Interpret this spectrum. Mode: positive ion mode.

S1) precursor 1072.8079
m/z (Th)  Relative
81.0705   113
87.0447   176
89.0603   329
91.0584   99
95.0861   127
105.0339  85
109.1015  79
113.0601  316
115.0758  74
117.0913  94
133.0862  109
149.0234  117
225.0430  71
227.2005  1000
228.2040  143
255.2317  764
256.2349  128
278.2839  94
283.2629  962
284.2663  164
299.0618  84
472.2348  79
Small ions: 89.0603 C4H9O2+, 87.0447 C4H7O2+, 81.0705 C6H9+. RT = 2959 s

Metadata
Organism: Theonella swinhoei
Instrument: Q Exactive
This injection: strain: yellow chemotype
Study: Theonella swinhoei (yellow chemotype) and Entotheonella enriched cell fractions
